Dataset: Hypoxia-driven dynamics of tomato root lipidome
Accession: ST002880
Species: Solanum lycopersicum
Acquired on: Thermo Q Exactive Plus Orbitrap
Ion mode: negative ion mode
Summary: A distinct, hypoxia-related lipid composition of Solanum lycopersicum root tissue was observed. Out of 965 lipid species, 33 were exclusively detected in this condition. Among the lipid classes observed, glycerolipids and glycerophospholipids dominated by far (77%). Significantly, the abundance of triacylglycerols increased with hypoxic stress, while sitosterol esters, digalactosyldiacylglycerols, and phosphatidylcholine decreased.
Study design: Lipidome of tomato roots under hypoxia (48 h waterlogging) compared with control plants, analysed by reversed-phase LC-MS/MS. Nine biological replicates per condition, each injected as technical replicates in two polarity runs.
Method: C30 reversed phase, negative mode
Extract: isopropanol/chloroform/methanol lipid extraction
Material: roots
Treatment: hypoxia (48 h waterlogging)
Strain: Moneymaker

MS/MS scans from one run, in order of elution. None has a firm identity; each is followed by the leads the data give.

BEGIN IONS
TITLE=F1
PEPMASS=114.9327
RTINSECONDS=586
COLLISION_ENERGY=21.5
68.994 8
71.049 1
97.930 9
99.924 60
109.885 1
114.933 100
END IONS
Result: Reads as inorganic or metal-containing ion. A better scan would help confirm this. (p = 0.78)

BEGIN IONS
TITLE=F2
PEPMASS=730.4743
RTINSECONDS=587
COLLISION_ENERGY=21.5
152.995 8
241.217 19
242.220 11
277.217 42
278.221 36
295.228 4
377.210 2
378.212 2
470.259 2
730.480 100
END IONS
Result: Tentative composition C39H70O10P-.

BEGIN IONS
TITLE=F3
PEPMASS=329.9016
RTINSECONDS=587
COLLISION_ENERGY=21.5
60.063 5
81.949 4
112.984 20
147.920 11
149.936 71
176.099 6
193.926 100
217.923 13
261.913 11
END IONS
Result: Reads as inorganic or metal-containing ion. (p = 0.80)

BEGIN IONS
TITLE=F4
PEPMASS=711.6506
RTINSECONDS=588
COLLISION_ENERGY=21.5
152.995 1
247.170 1
255.233 10 C16H31O2-
355.322 100 C22H43O3-
END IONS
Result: Tentative composition C44H87O6-. (p = 0.70)

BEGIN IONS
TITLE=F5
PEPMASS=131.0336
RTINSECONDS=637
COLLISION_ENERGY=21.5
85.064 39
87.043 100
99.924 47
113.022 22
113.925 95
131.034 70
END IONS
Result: Mass differences fit CO2 to 87.043. The spectrum may be mixed.

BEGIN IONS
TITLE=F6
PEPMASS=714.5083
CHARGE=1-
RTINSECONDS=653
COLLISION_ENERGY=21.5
101.023 2
113.023 2 C5H5O3-
152.995 2 C3H6O5P-
156.979 3
255.233 25 C16H31O2-
276.023 2
279.233 14 C18H31O2-
458.265 5
527.765 3
714.508 100 C39H73NO8P- (precursor)
END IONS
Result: The ion is C39H73NO8P-. Class: Glycerophospholipids. A better scan would help confirm this. (p = 0.97)

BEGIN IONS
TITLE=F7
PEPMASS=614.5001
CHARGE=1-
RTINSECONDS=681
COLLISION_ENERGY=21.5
63.167 4
71.209 16
71.212 6
73.143 4
92.272 5
103.808 4
130.645 5
274.251 5
291.259 4
568.494 100 C34H66NO5- (loss of CH2O2)
END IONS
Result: Tentative composition C35H68NO7-. Class: Sphingolipids. (p = 0.89)

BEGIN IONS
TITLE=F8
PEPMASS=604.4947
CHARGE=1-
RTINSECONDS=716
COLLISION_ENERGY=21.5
52.267 12
71.205 43
71.210 20
157.421 11
344.905 13
558.490 100 C36H64NO3- (loss of CH2O2)
END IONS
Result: Tentative composition C37H66NO5-. A better scan would help confirm this. (p = 0.84)

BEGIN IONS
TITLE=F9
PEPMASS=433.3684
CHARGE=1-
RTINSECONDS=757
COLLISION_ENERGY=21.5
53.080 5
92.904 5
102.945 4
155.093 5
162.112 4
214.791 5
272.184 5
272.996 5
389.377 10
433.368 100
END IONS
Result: Tentative composition C28H49O3-. A better scan would help confirm this.

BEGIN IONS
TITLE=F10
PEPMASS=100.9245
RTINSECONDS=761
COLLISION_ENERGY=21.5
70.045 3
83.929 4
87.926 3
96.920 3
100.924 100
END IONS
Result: Reads as inorganic or metal-containing ion. (p = 0.65) The spectrum may be mixed.

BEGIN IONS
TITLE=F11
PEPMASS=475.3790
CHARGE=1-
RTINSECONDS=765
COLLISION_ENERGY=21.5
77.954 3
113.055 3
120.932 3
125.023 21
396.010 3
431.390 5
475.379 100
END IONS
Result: Tentative composition C30H51O4-.

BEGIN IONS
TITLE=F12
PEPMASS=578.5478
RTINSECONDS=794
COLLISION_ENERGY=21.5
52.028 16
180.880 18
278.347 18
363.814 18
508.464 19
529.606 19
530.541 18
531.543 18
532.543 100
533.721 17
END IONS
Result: Reads as inorganic or metal-containing ion. (p = 0.65)

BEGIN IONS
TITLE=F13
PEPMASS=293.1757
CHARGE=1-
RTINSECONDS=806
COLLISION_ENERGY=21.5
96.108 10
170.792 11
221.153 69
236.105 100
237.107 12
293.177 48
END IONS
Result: The ion is C17H25O4-. A better scan would help confirm this.

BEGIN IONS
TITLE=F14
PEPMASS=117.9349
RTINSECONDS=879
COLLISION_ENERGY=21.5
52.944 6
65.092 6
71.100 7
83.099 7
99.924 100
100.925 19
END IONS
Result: Reads as inorganic or metal-containing ion. (p = 0.65) The spectrum may be mixed.

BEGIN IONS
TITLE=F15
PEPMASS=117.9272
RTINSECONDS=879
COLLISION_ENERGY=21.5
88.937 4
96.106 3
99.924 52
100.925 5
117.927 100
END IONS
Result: Reads as inorganic or metal-containing ion. (p = 0.65) The spectrum may be mixed.

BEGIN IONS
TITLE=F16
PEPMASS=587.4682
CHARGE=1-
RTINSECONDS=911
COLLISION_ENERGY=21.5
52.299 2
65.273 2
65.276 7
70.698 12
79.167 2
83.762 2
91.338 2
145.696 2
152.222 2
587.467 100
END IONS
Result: Tentative composition C37H63O5-. A better scan would help confirm this.

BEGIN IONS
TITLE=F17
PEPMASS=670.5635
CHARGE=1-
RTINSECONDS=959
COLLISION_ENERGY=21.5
118.996 3
225.164 3
225.880 3
255.232 5 C16H31O2-
329.071 3
391.223 4
624.557 100 C38H74NO5- (loss of CH2O2)
END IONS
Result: Tentative composition C39H76NO7-. (p = 0.69)

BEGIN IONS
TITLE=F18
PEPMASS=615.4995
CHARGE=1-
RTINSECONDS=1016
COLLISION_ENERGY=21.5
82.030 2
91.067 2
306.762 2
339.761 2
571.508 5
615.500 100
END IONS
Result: Tentative composition C39H67O5-.

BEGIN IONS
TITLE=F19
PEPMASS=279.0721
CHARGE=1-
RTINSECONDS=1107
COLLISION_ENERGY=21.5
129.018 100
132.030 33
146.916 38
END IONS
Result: Tentative composition C10H15O9-. A better scan would help confirm this. Some main peaks are unassigned, so the spectrum may be mixed.

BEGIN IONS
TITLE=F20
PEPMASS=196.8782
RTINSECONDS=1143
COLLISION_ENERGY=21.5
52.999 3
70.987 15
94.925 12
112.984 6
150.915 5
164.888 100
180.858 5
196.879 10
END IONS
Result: Reads as inorganic or metal-containing ion. (p = 0.80)

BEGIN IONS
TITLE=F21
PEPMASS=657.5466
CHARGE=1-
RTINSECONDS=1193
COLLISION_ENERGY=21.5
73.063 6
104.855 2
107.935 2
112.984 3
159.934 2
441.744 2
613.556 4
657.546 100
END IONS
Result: Reads as inorganic or metal-containing ion. (p = 0.65)

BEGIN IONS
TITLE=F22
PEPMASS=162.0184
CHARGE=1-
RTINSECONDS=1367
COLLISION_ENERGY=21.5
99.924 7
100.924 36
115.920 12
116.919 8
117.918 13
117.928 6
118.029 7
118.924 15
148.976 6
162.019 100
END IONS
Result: Reads as inorganic or metal-containing ion. (p = 0.80) The spectrum may be mixed.

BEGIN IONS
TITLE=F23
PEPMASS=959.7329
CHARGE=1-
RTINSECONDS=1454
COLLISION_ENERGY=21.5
75.986 2
255.233 69 C16H31O2-
348.424 3
391.224 7 C19H36O6P-
457.350 3
959.731 100 C54H104O11P- (precursor)
END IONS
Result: Tentative composition C54H104O11P-. (p = 0.67).
Chance of each structure for C54H105O11P [M-H]-: CCCCCCCCCCCCCCCC(=O)OCC(O)COP(=O)(O)OCC(COC(=O)CCCCCCCCCCCCCCC)OC(=O)CCCCCCCCCCCCCCC: 0.40; CCCCCCCCCCCCCCCCCCCC(=O)OC(COC(=O)CCCCCCCCCCCCCCC)COP(=O)(O)OCC(CO)OC(=O)CCCCCCCCCCC: 0.05; CCCCCCCCCCCCCCCCCCCC(=O)OC(COC(=O)CCCCCCCCCCC)COP(=O)(O)OCC(CO)OC(=O)CCCCCCCCCCCCCCC: 0.04; other: 0.51

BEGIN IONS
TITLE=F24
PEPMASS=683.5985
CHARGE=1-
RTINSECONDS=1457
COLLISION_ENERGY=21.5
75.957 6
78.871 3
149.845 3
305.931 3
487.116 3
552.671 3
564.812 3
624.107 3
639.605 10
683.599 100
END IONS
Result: Reads as inorganic or metal-containing ion. (p = 0.65)

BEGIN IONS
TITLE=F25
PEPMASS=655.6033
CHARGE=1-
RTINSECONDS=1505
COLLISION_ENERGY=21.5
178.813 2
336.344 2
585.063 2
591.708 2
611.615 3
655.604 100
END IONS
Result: Reads as inorganic or metal-containing ion. (p = 0.65)

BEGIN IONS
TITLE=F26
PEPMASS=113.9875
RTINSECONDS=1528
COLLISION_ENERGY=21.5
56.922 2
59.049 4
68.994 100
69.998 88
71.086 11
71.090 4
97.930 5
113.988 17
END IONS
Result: Mass differences fit CO2 to 69.998.

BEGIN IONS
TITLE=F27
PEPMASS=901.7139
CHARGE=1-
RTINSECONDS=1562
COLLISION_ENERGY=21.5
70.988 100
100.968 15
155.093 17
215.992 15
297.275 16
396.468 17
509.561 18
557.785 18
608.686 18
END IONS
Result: Tentative composition C55H97O9-. Some main peaks are unassigned, so the spectrum may be mixed.

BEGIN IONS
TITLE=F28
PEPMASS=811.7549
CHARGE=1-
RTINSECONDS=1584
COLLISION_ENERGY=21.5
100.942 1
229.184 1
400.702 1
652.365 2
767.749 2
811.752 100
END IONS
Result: Tentative composition C54H99O4-. A better scan would help confirm this.

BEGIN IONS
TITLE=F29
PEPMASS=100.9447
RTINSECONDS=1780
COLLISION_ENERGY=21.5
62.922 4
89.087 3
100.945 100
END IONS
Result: Reads as inorganic or metal-containing ion. A better scan would help confirm this. (p = 0.75) The spectrum may be mixed.

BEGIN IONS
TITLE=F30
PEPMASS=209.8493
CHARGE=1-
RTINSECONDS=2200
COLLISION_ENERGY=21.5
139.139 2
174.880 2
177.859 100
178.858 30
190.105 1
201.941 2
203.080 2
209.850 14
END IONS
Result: Reads as inorganic or metal-containing ion. (p = 0.80)

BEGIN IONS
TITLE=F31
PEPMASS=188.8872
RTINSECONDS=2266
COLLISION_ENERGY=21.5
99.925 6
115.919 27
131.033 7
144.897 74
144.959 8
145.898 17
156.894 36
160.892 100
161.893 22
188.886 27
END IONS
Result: Reads as inorganic or metal-containing ion. (p = 0.80)

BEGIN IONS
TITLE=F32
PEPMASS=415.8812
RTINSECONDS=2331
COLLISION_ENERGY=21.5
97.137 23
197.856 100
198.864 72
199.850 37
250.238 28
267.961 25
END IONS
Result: Reads as inorganic or metal-containing ion. (p = 0.80)

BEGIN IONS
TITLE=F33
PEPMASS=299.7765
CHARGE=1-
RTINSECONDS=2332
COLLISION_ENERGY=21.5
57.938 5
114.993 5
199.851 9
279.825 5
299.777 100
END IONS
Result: Reads as inorganic or metal-containing ion. (p = 0.65)

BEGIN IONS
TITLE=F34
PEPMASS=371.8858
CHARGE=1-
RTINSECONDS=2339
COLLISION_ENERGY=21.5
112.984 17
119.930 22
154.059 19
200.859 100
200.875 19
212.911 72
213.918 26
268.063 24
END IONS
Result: Reads as inorganic or metal-containing ion. (p = 0.80)
